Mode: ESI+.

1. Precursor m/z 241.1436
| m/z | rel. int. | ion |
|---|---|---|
| 107.0857 | 100 | C8H11+ loss of C5H10O4 |
| 125.0962 | 85 | C8H13O+ loss of C5H8O3 |
| 159.1170 | 42 | C12H15+ loss of CH6O4 |
| 163.1119 | 81 | C11H15O+ loss of C2H6O3 |
| 165.0911 | 44 | C10H13O2+ loss of C3H8O2 |
| 177.1274 | 40 | C12H17O+ loss of CH2O2 + H2O |
| 181.1223 | 49 | C11H17O2+ loss of C2H4O2 |
| 205.1225 | 82 | C13H17O2+ loss of 2 H2O |
| 223.1330 | 82 | C13H19O3+ loss of H2O |
| 241.1426 | 41 | C13H21O4+ precursor |
Interpretation: C13H21O4+; most likely C13H20O4 as [M+H]+. No structure assigned. Confidence 0.85. Retention time: 334 s.

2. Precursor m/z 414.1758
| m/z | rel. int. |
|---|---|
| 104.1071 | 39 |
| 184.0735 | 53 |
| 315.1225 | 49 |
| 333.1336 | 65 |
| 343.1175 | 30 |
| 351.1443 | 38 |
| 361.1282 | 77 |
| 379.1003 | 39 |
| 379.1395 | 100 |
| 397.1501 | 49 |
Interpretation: Losses from the precursor: NH3 to 397.1501, H2O + NH3 to 379.1395. Formula candidates: C19H28NO9+, score 0.90. Under C19H28NO9+: assigned ions: 397.1501 C19H25O9+, 379.1395 C19H23O8+, 361.1282 C19H21O7+, 351.1443 C18H23O7+, 343.1175 C19H19O6+, 333.1336 C18H21O6+, 315.1225 C18H19O5+. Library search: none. Retention time: 240 s.

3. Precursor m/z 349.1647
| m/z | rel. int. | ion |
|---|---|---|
| 107.0855 | 40 | C8H11+ |
| 125.0962 | 31 | C8H13O+ |
| 151.0754 | 44 | C9H11O2+ loss of C10H14O4 |
| 207.1015 | 54 | C12H15O3+ loss of C7H10O3 |
| 285.1491 | 29 | C18H21O3+ loss of CH2O2 + H2O |
| 289.1798 | 30 |  |
| 303.1593 | 36 | C18H23O4+ loss of CH2O2 |
| 331.1536 | 50 | C19H23O5+ loss of H2O |
| 331.1908 | 100 |  |
| 349.1639 | 81 | C19H25O6+ precursor |
Interpretation: Composition C19H25O6+; not identified further. Confidence 1.00. Retention time: 409 s.

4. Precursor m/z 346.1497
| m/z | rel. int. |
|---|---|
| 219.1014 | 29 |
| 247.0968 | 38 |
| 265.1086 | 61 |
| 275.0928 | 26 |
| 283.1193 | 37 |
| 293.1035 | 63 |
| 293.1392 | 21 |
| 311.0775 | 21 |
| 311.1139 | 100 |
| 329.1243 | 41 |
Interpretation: C15H24NO8+; most likely C15H20O8 as [M+NH4]+. No structure assigned. Retention time: 194 s.

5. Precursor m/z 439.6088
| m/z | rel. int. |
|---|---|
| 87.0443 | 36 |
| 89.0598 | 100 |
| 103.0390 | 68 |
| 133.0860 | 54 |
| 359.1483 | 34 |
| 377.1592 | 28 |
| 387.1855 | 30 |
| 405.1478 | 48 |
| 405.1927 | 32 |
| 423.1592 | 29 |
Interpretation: Low-mass fragments fit 133.0860 C6H13O3+, 103.0390 C4H7O3+, 89.0598 C4H9O2+, 87.0443 C4H7O2+. Commonly read as 133.0860 (polyethylene glycol unit), 89.0598 (polyethylene glycol unit), though other structures fit. No confident formula. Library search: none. Retention time: 351 s.

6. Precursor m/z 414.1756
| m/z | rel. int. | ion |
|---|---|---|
| 315.1230 | 43 | C18H19O5+ loss of CH9NO4 |
| 333.0972 | 52 | C17H17O7+ loss of C2H11NO2 |
| 333.1341 | 40 | C18H21O6+ loss of CH7NO3 |
| 343.1180 | 35 | C19H19O6+ loss of H9NO3 |
| 351.1082 | 44 | C17H19O8+ loss of C2H9NO |
| 361.0915 | 45 |  |
| 361.1287 | 60 | C19H21O7+ loss of 2 H2O + NH3 |
| 379.1031 | 100 |  |
| 379.1405 | 68 |  |
| 397.1068 | 52 |  |
Interpretation: C19H28NO9+; most likely C19H24O9 as [M+NH4]+. No structure assigned. Confidence 0.95. Retention time: 177 s.

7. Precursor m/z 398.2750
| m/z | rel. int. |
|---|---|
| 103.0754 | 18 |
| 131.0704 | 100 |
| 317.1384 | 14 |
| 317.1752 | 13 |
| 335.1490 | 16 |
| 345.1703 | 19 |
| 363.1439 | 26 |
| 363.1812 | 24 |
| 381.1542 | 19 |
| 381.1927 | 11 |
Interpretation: C18H40NO8+; most likely C18H36O8 as [M+NH4]+. No structure assigned. Some main peaks are unassigned, so the spectrum may be mixed. Retention time: 380 s.

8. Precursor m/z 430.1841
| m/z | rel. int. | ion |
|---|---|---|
| 81.0701 | 38 | C6H9+ |
| 95.0856 | 67 | C7H11+ |
| 123.0805 | 100 | C8H11O+ |
| 141.0910 | 55 | C8H13O2+ |
| 159.0571 | 38 |  |
| 197.1170 | 35 | C11H17O3+ |
| 215.1271 | 56 | C11H19O4+ |
| 233.0951 | 77 |  |
| 377.1590 | 47 | C20H25O7+ loss of CH4NNa |
| 395.1725 | 59 |  |
Interpretation: Tentative composition C21H29NNaO7+. Another ion of the same compound would help confirm this. Confidence 0.88. Retention time: 351 s.

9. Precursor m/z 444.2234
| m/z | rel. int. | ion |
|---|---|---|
| 317.1383 | 35 | C18H21O5+ loss of C3H13NO4 |
| 345.1330 | 45 | C19H21O6+ loss of C2H13NO3 |
| 345.1704 | 40 | C20H25O5+ loss of CH9NO4 |
| 363.1437 | 68 | C19H23O7+ loss of C2H11NO2 |
| 363.1811 | 38 | C20H27O6+ loss of CH7NO3 |
| 381.1547 | 46 | C19H25O8+ loss of C2H9NO |
| 391.1382 | 58 |  |
| 391.1761 | 54 | C21H27O7+ loss of 2 H2O + NH3 |
| 409.1487 | 100 |  |
| 409.1883 | 41 |  |
Interpretation: C21H34NO9+; most likely C21H30O9 as [M+NH4]+. No structure assigned. Confidence 0.88. Retention time: 330 s.

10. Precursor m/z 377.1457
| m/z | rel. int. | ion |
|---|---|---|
| 99.0443 | 6 | C5H7O2+ |
| 172.0872 | 8 | C10H10N3+ |
| 216.0777 | 5 | C11H10N3O2+ loss of C6H11NO4 |
| 243.0880 | 97 | C12H11N4O2+ loss of C5H10O4 |
| 313.1167 | 4 |  |
| 324.1166 | 4 |  |
| 342.1270 | 5 |  |
| 359.1207 | 7 |  |
| 359.1625 | 4 |  |
| 377.1458 | 100 | C17H21N4O6+ precursor |
Interpretation: [M+H]+ of C17H20N4O6; best candidate, uncertain: Riboflavin, Cc1cc2nc3c(=O)[nH]c(=O)nc-3n(CC(O)C(O)C(O)CO)c2cc1C. Likely class: Pteridines and derivatives. Confidence 0.56. Retention time: 218 s.
Ranked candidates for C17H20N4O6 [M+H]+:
- 0.56 Riboflavin, Cc1cc2nc3c(=O)[nH]c(=O)nc-3n(CC(O)C(O)C(O)CO)c2cc1C
- 0.06 Cc1ccc2c(nc3c(=O)[nH]c(=O)nc-3n2CC(O)C(O)C(O)CO)c1C
- 0.03 C=c1nc2c(c(=O)[nH]1)=Nc1cc(C)c(O)cc1N2CC(O)C(O)C(O)CO
- 0.35 something else

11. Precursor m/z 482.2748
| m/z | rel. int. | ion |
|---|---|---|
| 86.0967 | 5 | C5H12N+ |
| 104.1071 | 100 | C5H14NO+ |
| 132.1021 | 26 | C6H14NO2+ |
| 178.1076 | 5 | C7H16NO4+ |
| 184.0737 | 4 |  |
| 401.2002 | 6 |  |
| 429.1926 | 8 |  |
| 447.1608 | 5 |  |
| 447.2128 | 6 |  |
| 482.2756 | 71 | C25H40NO8+ precursor |
Interpretation: Tentative composition C25H40NO8+. A better scan would help confirm this. Confidence 0.82. Retention time: 383 s.

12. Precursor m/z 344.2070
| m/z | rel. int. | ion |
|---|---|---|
| 125.0962 | 31 | C8H13O+ |
| 179.1067 | 25 | C11H15O2+ loss of C6H15NO4 |
| 197.1173 | 27 | C11H17O3+ loss of C6H13NO3 |
| 221.1174 | 40 |  |
| 239.1280 | 100 | C13H19O4+ loss of C4H11NO2 |
| 263.1279 | 32 | C15H19O4+ loss of C2H11NO2 |
| 267.1228 | 25 | C14H19O5+ loss of C3H11NO |
| 281.1384 | 35 | C15H21O5+ loss of C2H9NO |
| 309.1334 | 51 |  |
| 327.1437 | 31 |  |
Interpretation: C17H30NO6+; most likely C17H26O6 as [M+NH4]+. No structure assigned. Confidence 0.82. Retention time: 355 s.

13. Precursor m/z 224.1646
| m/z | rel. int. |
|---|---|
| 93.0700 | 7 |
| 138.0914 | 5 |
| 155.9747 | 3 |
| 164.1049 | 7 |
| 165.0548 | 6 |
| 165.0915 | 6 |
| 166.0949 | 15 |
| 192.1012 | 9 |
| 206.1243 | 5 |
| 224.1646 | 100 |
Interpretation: Tentative composition C13H22NO2+. Retention time: 423 s.

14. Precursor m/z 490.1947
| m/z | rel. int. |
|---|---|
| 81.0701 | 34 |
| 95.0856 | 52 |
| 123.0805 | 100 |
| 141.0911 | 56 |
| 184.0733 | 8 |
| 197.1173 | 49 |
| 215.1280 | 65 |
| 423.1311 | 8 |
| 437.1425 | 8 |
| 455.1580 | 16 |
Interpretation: Losses from the precursor: H2O + NH3 to 455.1580. Low-mass fragments fit 141.0911 C8H13O2+, 123.0805 C8H11O+, 95.0856 C7H11+, 81.0701 C6H9+. No confident formula. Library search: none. Retention time: 252 s.

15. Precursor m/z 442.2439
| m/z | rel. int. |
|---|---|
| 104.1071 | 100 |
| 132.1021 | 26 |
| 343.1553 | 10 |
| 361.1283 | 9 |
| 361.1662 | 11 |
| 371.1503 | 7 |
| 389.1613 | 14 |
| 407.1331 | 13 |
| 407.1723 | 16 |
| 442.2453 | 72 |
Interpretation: Low-mass fragments fit 132.1021 C6H14NO2+, 104.1071 C5H14NO+. Commonly read as 104.1071 (choline), though other structures fit. Formula candidates: C22H36NO8+, score 0.40. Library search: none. Retention time: 305 s.

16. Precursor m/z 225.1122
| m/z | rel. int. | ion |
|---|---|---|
| 85.0286 | 100 | C4H5O2+ loss of C8H12O2 |
| 107.0856 | 8 | C8H11+ loss of C4H6O4 |
| 121.1012 | 8 | C9H13+ loss of C3H4O4 |
| 123.1169 | 64 | C9H15+ loss of C3H2O4 |
| 151.0754 | 10 | C9H11O2+ loss of C3H6O2 |
| 165.0911 | 12 | C10H13O2+ loss of C2H4O2 |
| 167.1068 | 6 | C10H15O2+ loss of C2H2O2 |
| 207.1044 | 11 |  |
| 207.1381 | 99 |  |
| 225.1140 | 6 | C12H17O4+ precursor |
Interpretation: C12H17O4+; most likely C12H16O4 as [M+H]+. No structure assigned. Confidence 0.86. Retention time: 350 s.

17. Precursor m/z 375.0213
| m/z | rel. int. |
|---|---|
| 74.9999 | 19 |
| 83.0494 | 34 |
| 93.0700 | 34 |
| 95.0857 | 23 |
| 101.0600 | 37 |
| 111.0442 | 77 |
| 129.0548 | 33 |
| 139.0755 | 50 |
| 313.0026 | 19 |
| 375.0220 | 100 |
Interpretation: Low-mass fragments fit 139.0755 C8H11O2+, 129.0548 C6H9O3+, 111.0442 C6H7O2+, 101.0600 C5H9O2+, 95.0857 C7H11+, 93.0700 C7H9+, 83.0494 C5H7O+. Formula candidates: C15H11N4O4S2+, score 0.08. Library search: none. Retention time: 335 s.

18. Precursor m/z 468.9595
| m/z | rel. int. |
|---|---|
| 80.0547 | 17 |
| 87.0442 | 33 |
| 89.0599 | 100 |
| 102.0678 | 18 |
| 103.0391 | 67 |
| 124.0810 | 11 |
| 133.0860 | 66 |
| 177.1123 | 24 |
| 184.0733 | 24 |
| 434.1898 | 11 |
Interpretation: Low-mass fragments fit 133.0860 C6H13O3+, 103.0391 C4H7O3+, 89.0599 C4H9O2+, 87.0442 C4H7O2+. Commonly read as 133.0860 (polyethylene glycol unit), 89.0599 (polyethylene glycol unit), though other structures fit. No confident formula. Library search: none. Retention time: 358 s.

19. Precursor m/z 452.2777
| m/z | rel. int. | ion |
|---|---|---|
| 80.0546 | 12 |  |
| 87.0443 | 36 | C4H7O2+ |
| 89.0599 | 100 | C4H9O2+ |
| 103.0391 | 81 | C4H7O3+ |
| 133.0861 | 62 | C6H13O3+ |
| 177.1124 | 23 | C8H17O4+ |
| 371.1487 | 13 |  |
| 399.1388 | 12 |  |
| 417.1517 | 25 |  |
| 435.1654 | 19 |  |
Interpretation: Tentative composition C21H43NO7P+. The call may need more than this one scan. Confidence 0.53. Retention time: 311 s.

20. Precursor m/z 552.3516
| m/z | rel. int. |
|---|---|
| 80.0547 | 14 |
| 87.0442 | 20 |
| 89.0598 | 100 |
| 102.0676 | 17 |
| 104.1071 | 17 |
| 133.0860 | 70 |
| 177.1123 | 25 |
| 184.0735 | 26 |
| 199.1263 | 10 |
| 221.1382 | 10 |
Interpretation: Low-mass fragments fit 133.0860 C6H13O3+, 104.1071 C5H14NO+, 89.0598 C4H9O2+, 87.0442 C4H7O2+. Commonly read as 133.0860 (polyethylene glycol unit), 104.1071 (choline), 89.0598 (polyethylene glycol unit), though other structures fit. Formula candidates: C30H50NO8+, score 0.13. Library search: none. Retention time: 368 s.

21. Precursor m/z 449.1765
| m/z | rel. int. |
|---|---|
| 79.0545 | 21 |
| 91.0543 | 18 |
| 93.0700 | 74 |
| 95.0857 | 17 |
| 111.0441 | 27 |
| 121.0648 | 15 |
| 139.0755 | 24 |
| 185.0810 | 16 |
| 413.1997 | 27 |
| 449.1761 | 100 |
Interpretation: Losses from the precursor: HCl to 413.1997. Low-mass fragments fit 139.0755 C8H11O2+, 121.0648 C8H9O+, 111.0441 C6H7O2+, 95.0857 C7H11+, 93.0700 C7H9+, 91.0543 C7H7+, 79.0545 C6H7+. Commonly read as 91.0543 (benzyl or tropylium), though other structures fit. No confident formula. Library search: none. Retention time: 374 s.

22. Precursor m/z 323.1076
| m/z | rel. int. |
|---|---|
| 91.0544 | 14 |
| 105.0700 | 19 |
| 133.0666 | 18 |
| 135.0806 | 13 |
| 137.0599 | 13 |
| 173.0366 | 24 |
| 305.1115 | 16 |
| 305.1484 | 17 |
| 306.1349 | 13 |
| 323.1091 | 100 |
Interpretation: Low-mass fragments fit 137.0599 C8H9O2+, 135.0806 C9H11O+, 105.0700 C8H9+, 91.0544 C7H7+. Commonly read as 91.0544 (benzyl or tropylium), though other structures fit. No confident formula. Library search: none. Retention time: 214 s.

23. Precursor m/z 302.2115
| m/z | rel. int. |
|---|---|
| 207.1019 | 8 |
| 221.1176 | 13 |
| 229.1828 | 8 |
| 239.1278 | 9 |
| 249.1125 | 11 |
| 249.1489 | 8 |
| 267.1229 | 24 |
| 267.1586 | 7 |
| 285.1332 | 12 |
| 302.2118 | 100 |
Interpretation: No confident formula. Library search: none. Retention time: 303 s.

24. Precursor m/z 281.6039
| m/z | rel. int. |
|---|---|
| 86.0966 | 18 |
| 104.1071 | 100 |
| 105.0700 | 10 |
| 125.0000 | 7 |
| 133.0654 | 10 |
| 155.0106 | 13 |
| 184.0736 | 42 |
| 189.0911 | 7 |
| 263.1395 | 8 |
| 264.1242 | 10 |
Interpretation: No confident formula. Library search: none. Retention time: 167 s.

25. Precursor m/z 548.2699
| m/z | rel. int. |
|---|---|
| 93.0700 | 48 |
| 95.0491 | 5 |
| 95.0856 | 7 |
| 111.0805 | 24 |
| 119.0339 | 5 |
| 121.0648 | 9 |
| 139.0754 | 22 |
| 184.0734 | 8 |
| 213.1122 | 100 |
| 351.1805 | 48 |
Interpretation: Formula candidates: C25H42NO12+, score 0.90. The first would be C25H38O12 as [M+NH4]+. Under C25H42NO12+: fragment formulas: 351.1805 C19H27O6+, 213.1122 C11H17O4+, 139.0754 C8H11O2+, 121.0648 C8H9O+, 119.0339 C4H7O4+, 111.0805 C7H11O+, 95.0856 C7H11+, 95.0491 C6H7O+, 93.0700 C7H9+. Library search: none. Retention time: 361 s.

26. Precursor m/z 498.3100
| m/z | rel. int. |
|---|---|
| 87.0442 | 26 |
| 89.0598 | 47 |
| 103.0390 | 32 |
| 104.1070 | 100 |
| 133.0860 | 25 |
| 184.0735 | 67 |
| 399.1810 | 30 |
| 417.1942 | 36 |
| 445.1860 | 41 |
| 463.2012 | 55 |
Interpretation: Low-mass fragments fit 133.0860 C6H13O3+, 104.1070 C5H14NO+, 103.0390 C4H7O3+, 89.0598 C4H9O2+, 87.0442 C4H7O2+. Commonly read as 133.0860 (polyethylene glycol unit), 104.1070 (choline), 89.0598 (polyethylene glycol unit), though other structures fit. No confident formula. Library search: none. Retention time: 364 s.

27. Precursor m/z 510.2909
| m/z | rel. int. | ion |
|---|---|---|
| 91.0543 | 48 | C7H7+ |
| 133.1012 | 23 | C10H13+ |
| 147.1168 | 30 | C11H15+ |
| 157.1013 | 56 | C12H13+ |
| 175.1119 | 69 | C12H15O+ |
| 249.1483 | 29 | C15H21O3+ |
| 267.1592 | 100 | C15H23O4+ |
| 277.1803 | 28 | C17H25O3+ |
| 351.2162 | 17 | C20H31O5+ loss of C3H13NO6 |
| 411.2072 | 17 |  |
Interpretation: Tentative composition C23H44NO11+. Confidence 0.75. Retention time: 390 s.

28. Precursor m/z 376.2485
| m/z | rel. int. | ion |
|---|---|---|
| 136.1122 | 3 | C9H14N+ |
| 164.1072 | 25 | C10H14NO+ |
| 182.1178 | 11 | C10H16NO2+ loss of C12H18O2 |
| 277.1069 | 1 |  |
| 295.1181 | 2 |  |
| 313.1284 | 2 |  |
| 323.1136 | 1 |  |
| 323.1493 | 2 |  |
| 341.1225 | 2 |  |
| 376.2487 | 100 | C22H34NO4+ precursor |
Interpretation: C22H34NO4+; most likely C22H33NO4 as [M+H]+. No structure assigned. Confidence 0.77. Retention time: 299 s.

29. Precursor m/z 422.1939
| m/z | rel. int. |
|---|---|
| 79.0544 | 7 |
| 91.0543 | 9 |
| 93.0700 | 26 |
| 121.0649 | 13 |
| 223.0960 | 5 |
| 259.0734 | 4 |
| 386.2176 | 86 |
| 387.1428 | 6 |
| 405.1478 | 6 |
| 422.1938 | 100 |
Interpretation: Losses from the precursor: HCl to 386.2176. Low-mass fragments fit 121.0649 C8H9O+, 93.0700 C7H9+, 91.0543 C7H7+, 79.0544 C6H7+. No confident formula. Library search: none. Retention time: 348 s.

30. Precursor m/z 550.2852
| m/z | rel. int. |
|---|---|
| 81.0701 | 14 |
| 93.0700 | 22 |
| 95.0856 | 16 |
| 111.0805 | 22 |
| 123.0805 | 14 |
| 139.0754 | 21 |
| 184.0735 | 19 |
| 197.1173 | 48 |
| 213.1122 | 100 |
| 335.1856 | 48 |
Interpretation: Low-mass fragments fit 139.0754 C8H11O2+, 123.0805 C8H11O+, 111.0805 C7H11O+, 95.0856 C7H11+, 93.0700 C7H9+, 81.0701 C6H9+. No confident formula. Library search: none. Retention time: 345 s.

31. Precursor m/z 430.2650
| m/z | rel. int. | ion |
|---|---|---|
| 80.0546 | 17 |  |
| 87.0442 | 37 | C4H7O2+ |
| 89.0598 | 100 | C4H9O2+ |
| 102.0676 | 17 |  |
| 103.0391 | 92 | C4H7O3+ |
| 133.0860 | 65 | C6H13O3+ |
| 177.1123 | 28 | C8H17O4+ |
| 377.1597 | 16 |  |
| 395.1324 | 15 |  |
| 395.1711 | 14 |  |
Interpretation: C18H40NO10+; most likely C18H36O10 as [M+NH4]+. No structure assigned. Confidence 0.81. Retention time: 306 s.
Ranked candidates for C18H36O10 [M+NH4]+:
- 0.06 CCOC(=O)COCCOCCOCCOCCOCCOCCOCCO
- 0.06 COC(=O)CCOCCOCCOCCOCCOCCOCCOCCO
- 0.88 something else

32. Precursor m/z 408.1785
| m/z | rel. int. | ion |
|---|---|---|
| 86.0966 | 4 |  |
| 104.1071 | 100 | C5H14NO+ |
| 132.1021 | 20 | C6H14NO2+ |
| 345.1321 | 3 |  |
| 372.2025 | 19 |  |
| 373.1273 | 5 |  |
| 373.1656 | 6 |  |
| 391.1378 | 6 |  |
| 391.1769 | 5 |  |
| 408.1776 | 62 | C22H27NNaO5+ precursor |
Interpretation: Tentative composition C22H27NNaO5+. Another ion of the same compound would help confirm this. Confidence 0.87. Retention time: 307 s.

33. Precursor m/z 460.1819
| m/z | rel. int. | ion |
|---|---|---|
| 103.0389 | 90 | C4H7O3+ |
| 315.1227 | 38 | C18H19O5+ loss of C2H11NO6 |
| 319.1178 | 35 | C17H19O6+ loss of C3H11NO5 |
| 333.1336 | 36 | C18H21O6+ loss of C2H9NO5 |
| 343.1177 | 47 | C19H19O6+ loss of CH11NO5 |
| 361.1279 | 78 | C19H21O7+ loss of CH9NO4 |
| 379.1388 | 76 | C19H23O8+ loss of CH7NO3 |
| 389.1198 | 64 |  |
| 407.1355 | 100 |  |
| 425.1474 | 92 |  |
Interpretation: Composition C20H30NO11+; not identified further. Confidence 0.99. Retention time: 225 s.

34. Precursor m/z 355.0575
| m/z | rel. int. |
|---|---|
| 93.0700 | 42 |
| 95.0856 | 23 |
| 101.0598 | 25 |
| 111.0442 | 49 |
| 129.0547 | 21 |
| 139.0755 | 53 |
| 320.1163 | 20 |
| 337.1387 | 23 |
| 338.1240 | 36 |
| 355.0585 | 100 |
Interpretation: Low-mass fragments fit 139.0755 C8H11O2+, 129.0547 C6H9O3+, 111.0442 C6H7O2+, 101.0598 C5H9O2+, 95.0856 C7H11+, 93.0700 C7H9+. No confident formula. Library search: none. Retention time: 197 s.

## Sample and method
Source given for the study: Ocean Environmental Samples
Instrument: Q Exactive
Sample metadata: method: Q Exactive
Dataset: 220420 EcoHABMBARI0421 EnvMetabOrbi
Keywords: Ocean
MassIVE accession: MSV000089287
